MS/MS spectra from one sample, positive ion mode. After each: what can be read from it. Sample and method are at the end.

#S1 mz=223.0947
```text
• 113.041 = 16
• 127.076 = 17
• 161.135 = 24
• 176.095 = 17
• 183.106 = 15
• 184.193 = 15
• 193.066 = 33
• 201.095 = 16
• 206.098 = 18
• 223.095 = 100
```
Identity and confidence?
Best ion formula, uncertain: C10H16NaO4+. A better scan would help confirm this. Much of the strong signal is not assigned to this ion. RT = 1.7 min

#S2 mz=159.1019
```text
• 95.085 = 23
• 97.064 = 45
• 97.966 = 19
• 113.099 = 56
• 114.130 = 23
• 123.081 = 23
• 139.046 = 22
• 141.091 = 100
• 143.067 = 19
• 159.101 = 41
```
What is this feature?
Ion formula C8H15O3+; adduct and structure open. RT = 1.9 min

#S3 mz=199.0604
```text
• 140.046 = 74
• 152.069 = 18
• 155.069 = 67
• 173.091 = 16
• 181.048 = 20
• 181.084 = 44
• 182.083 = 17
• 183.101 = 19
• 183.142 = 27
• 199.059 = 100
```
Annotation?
Ion formula C9H11O5+; adduct and structure open. RT = 1.9 min

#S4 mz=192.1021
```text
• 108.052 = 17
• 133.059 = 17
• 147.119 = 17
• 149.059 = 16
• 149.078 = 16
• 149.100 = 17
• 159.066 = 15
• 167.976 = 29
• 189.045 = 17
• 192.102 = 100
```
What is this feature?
Best ion formula, uncertain: C11H14NO2+. Much of the strong signal is not assigned to this ion. RT = 1.8 min

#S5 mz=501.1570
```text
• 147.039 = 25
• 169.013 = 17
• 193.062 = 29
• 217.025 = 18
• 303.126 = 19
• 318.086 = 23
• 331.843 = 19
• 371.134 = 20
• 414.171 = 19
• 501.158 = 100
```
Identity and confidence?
Best ion formula, uncertain: C20H30NaO13+. This ion alone may not settle the call. RT = 1.7 min

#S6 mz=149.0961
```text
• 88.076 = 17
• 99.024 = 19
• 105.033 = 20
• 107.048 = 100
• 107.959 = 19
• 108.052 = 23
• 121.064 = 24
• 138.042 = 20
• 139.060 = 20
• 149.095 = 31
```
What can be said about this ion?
C10H13O+; most likely C10H12O as [M+H]+. No structure assigned. RT = 1.7 min

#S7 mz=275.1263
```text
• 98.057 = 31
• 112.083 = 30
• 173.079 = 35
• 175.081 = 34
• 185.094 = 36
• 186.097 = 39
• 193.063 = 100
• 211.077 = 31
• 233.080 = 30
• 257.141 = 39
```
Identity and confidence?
Best ion formula, uncertain: C14H20NaO4+. Much of the strong signal is not assigned to this ion. RT = 1.9 min

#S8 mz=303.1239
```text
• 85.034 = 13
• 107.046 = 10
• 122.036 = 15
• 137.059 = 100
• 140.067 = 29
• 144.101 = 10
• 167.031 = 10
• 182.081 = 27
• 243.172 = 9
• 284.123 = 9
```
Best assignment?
Best ion formula, uncertain: C17H19O5+. (p = 0.81). RT = 1.9 min.
Fragment ions: 122.036 C7H6O2+•; 137.059 C8H9O2+
Possible structures for C17H18O5 [M+H]+ (probability): 1,3-bis(4-hydroxy-3-methoxyphenyl)propan-2-one, COc1cc(CC(=O)Cc2ccc(O)c(OC)c2)ccc1O 0.04; 1,3-bis(2-hydroxy-4-methoxyphenyl)propan-2-one, COc1ccc(CC(=O)Cc2ccc(OC)cc2O)c(O)c1 0.03; 1,3-bis(2-hydroxy-4-methoxyphenyl)propan-1-one, COc1ccc(CCC(=O)c2ccc(OC)cc2O)c(O)c1 0.03; other 0.90

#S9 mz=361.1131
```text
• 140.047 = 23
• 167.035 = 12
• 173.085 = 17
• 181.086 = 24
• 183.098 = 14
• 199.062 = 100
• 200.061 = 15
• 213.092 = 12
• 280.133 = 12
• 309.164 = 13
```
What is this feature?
Best ion formula, uncertain: C15H21O10+. Much of the strong signal is not assigned to this ion. RT = 1.8 min

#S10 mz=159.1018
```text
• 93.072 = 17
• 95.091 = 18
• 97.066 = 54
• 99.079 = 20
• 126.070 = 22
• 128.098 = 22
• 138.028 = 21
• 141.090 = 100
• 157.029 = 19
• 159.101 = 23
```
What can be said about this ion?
Ion formula C8H15O3+; adduct and structure open. A better scan would help confirm this. RT = 1.9 min

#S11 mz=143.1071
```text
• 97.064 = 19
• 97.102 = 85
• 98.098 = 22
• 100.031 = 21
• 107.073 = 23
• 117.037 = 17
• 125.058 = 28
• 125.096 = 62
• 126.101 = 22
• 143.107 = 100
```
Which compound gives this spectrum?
C8H15O2+; most likely C8H14O2 as [M+H]+. No structure assigned. (p = 0.89). RT = 1.9 min.
Fragment ions: 97.064 C6H9O+ (loss of C2H6O); 97.102 C7H13+ (loss of CH2O2); 125.096 C8H13O+ (loss of H2O); 143.107 precursor
Possible structures for C8H14O2 [M+H]+ (probability): CCCC1CCCC(=O)O1 0.17; Cyclohexylacetic acid, O=C(O)CC1CCCCC1 0.05; gamma-Octanolactone, CCCCC1CCC(=O)O1 0.04; other 0.74

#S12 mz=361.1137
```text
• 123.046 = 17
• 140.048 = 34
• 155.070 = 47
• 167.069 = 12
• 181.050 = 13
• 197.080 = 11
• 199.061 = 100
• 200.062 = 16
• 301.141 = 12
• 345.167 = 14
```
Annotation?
C15H21O10+; most likely C15H20O10 as [M+H]+. No structure assigned. (p = 0.79). RT = 1.9 min.
Fragment ions: 155.070 C8H11O3+; 181.050 C9H9O4+; 197.080 C10H13O4+; 199.061 C9H11O5+
Possible structures for C15H20O10 [M+H]+ (probability): 6'-Methoxypolygoacetophenoside, COc1cc(O)c(OC2OC(CO)C(O)C(O)C2O)c(O)c1C(C)=O 0.06; COc1cc(C(=O)OC2C(O)OC(CO)C(O)C2O)cc(OC)c1O 0.05; Benzoic acid + 1O, 2MeO, O-Hex, COc1cc(C(=O)OC2OC(CO)C(O)C(O)C2O)cc(OC)c1O 0.05; COc1cc(C(=O)OC2OC(CO)C(O)C(O)C2O)cc(O)c1OC 0.05; other 0.79

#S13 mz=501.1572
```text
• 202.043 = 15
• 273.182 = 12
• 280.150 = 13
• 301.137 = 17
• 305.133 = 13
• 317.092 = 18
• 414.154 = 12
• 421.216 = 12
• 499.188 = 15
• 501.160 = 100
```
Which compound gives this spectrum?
Best ion formula, uncertain: C20H30NaO13+. This ion alone may not settle the call. RT = 1.7 min

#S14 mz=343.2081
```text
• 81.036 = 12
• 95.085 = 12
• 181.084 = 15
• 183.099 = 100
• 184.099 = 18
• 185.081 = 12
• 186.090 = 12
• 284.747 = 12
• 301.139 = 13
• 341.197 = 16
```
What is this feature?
Best ion formula, uncertain: C16H32NaO6+. A better scan would help confirm this. (p = 0.66). RT = 1.7 min.
Fragment ions: 95.085 C7H11+; 181.084 C8H14NaO3+; 183.099 C8H16NaO3+; 185.081 C9H13O4+

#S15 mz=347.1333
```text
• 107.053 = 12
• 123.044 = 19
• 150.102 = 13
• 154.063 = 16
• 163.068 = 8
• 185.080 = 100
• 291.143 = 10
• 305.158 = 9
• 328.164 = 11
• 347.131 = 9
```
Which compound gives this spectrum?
C15H23O9+; most likely C15H22O9 as [M+H]+. No structure assigned. (p = 0.80). RT = 1.7 min.
Fragment ions: 123.044 C7H7O2+; 154.063 C8H10O3+•; 185.080 C9H13O4+; 291.143 C13H23O7+ (loss of C2O2); 347.131 precursor

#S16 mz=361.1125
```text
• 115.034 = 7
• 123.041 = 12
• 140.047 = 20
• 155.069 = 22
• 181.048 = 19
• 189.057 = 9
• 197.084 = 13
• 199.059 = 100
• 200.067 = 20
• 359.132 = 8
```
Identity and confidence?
C15H21O10+; most likely C15H20O10 as [M+H]+. No structure assigned. (p = 0.79). RT = 1.9 min.
Fragment ions: 140.047 C7H8O3+•; 199.059 C9H11O5+; 200.067 C9H12O5+•
Possible structures for C15H20O10 [M+H]+ (probability): 6'-Methoxypolygoacetophenoside, COc1cc(O)c(OC2OC(CO)C(O)C(O)C2O)c(O)c1C(C)=O 0.09; COc1cc(C(=O)OCC2OC(O)C(O)C(O)C2O)cc(OC)c1O 0.07; Glucosyringic acid, COc1cc(C(=O)O)cc(OC)c1OC1OC(CO)C(O)C(O)C1O 0.05; COc1cc(C(=O)OC2OC(CO)C(O)C(O)C2O)cc(O)c1OC 0.05; COc1c(OC2OC(CO)C(O)C(O)C2O)cc(O)c(C(C)=O)c1O (in silico) 0.03; other 0.71

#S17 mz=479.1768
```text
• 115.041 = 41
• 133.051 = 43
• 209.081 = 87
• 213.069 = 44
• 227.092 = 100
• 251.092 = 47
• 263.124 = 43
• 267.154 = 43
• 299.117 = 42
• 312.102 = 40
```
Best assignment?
[M+H]+ of C20H30O13; a weak lead is Kelampayoside A, COc1cc(OC2OC(COC3OCC(O)(CO)C3O)C(O)C(O)C2O)cc(OC)c1OC or something close to it. RT = 1.8 min

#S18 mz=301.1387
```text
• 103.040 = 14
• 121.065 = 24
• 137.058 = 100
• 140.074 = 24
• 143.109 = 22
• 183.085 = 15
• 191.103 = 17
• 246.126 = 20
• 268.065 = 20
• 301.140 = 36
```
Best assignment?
No annotation. RT = 1.8 min

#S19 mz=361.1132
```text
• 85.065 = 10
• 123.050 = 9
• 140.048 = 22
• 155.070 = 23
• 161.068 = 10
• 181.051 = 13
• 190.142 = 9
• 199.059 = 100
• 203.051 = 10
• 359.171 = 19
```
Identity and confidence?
Best ion formula, uncertain: C15H21O10+. (p = 0.60). RT = 1.8 min.
Fragment ions: 85.065 C5H9O+; 140.048 C7H8O3+•; 155.070 C8H11O3+; 199.059 C9H11O5+
Possible structures for C15H20O10 [M+H]+ (probability): Glucosyringic acid, COc1cc(C(=O)O)cc(OC)c1OC1OC(CO)C(O)C(O)C1O 0.10; Benzoic acid + 1O, 2MeO, O-Hex, COc1cc(C(=O)OC2OC(CO)C(O)C(O)C2O)cc(OC)c1O 0.05; 6'-Methoxypolygoacetophenoside, COc1cc(O)c(OC2OC(CO)C(O)C(O)C2O)c(O)c1C(C)=O 0.05; COc1cc(C(=O)OC2OC(CO)C(O)C(O)C2O)cc(O)c1OC 0.03; other 0.77

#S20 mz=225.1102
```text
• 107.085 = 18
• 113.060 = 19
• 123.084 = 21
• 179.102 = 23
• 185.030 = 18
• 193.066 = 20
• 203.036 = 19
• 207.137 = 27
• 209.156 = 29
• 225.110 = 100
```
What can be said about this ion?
Best ion formula, uncertain: C10H18NaO4+. A better scan would help confirm this. Much of the strong signal is not assigned to this ion. RT = 1.9 min

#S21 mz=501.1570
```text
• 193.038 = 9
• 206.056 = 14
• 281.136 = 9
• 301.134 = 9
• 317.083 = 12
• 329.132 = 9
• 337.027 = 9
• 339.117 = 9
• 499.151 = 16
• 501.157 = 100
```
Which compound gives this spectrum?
Best ion formula, uncertain: C20H30NaO13+. This ion alone may not settle the call. RT = 1.7 min

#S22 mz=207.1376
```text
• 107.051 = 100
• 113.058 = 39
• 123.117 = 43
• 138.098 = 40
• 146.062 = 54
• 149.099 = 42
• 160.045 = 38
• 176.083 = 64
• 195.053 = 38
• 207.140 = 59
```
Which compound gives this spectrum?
Best ion formula, uncertain: C13H19O2+. Much of the strong signal is not assigned to this ion. RT = 1.8 min

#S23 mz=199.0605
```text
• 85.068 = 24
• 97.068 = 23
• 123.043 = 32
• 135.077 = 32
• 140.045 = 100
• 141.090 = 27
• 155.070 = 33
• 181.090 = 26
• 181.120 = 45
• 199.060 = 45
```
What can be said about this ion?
Ion formula C9H11O5+; adduct and structure open. Much of the strong signal is not assigned to this ion. RT = 1.7 min

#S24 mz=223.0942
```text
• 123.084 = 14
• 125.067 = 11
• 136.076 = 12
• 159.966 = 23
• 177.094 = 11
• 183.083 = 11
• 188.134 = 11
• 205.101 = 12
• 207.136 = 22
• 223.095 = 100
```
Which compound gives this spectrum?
Best ion formula, uncertain: C10H16NaO4+. A better scan would help confirm this. Much of the strong signal is not assigned to this ion. RT = 1.7 min

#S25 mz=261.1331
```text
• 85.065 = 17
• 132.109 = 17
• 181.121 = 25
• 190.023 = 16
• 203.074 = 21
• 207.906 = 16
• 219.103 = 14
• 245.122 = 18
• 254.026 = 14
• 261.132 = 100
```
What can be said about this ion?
Unassigned. RT = 1.8 min

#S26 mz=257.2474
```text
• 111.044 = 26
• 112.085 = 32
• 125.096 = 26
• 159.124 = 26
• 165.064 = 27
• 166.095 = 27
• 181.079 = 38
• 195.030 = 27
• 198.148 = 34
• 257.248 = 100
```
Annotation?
Best ion formula, uncertain: C16H33O2+. A better scan would help confirm this. Much of the strong signal is not assigned to this ion. RT = 1.8 min

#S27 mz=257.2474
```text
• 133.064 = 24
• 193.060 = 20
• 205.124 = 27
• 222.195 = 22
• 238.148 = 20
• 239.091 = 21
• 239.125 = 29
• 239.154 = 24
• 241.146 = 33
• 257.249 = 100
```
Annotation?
Best ion formula, uncertain: C16H33O2+. A better scan would help confirm this. Much of the strong signal is not assigned to this ion. RT = 1.8 min

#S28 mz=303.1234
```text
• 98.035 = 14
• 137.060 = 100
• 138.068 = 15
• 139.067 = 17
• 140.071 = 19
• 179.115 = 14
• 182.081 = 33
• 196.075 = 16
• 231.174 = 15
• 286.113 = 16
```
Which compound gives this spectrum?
Best ion formula, uncertain: C17H19O5+. Much of the strong signal is not assigned to this ion. RT = 1.9 min

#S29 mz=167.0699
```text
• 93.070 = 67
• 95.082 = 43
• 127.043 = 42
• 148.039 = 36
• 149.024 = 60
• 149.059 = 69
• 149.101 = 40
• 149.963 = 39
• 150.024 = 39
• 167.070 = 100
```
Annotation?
C9H11O3+; most likely C9H10O3 as [M+H]+. No structure assigned. RT = 1.9 min

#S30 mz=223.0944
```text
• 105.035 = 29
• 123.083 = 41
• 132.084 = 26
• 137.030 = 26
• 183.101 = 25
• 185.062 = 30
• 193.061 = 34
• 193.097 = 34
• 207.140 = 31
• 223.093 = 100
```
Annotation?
Best ion formula, uncertain: C10H16NaO4+. A better scan would help confirm this. Much of the strong signal is not assigned to this ion. RT = 1.7 min

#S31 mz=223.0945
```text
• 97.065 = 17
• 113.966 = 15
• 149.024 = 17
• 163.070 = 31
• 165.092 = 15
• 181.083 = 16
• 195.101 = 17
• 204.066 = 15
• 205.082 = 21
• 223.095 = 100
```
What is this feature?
Best ion formula, uncertain: C10H16NaO4+. A better scan would help confirm this. Much of the strong signal is not assigned to this ion. RT = 1.8 min

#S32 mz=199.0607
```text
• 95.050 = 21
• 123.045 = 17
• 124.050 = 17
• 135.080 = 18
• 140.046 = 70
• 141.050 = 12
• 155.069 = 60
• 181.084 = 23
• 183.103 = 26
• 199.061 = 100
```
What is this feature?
Ion formula C9H11O5+; adduct and structure open. RT = 1.9 min

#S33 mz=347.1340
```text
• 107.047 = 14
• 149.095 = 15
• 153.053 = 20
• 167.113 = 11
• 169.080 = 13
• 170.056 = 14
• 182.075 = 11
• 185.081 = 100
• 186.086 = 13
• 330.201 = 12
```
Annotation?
Ion formula C15H23O9+; adduct and structure open. A better scan would help confirm this. RT = 1.7 min

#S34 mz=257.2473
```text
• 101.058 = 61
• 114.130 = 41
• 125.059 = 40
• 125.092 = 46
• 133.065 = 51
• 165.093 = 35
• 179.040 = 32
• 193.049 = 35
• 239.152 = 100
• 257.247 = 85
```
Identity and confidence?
Best ion formula, uncertain: C16H33O2+. A better scan would help confirm this. Much of the strong signal is not assigned to this ion. RT = 1.9 min

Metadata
Listed for the study as a whole: Homo sapiens, environmental samples
Mass spectrometer: maXis
Preparation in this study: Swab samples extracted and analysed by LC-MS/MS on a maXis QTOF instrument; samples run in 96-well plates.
Material: house floor surface
Dataset: Amazon skin and environmental samples
Keywords: Amazon, skin, environment
Accession: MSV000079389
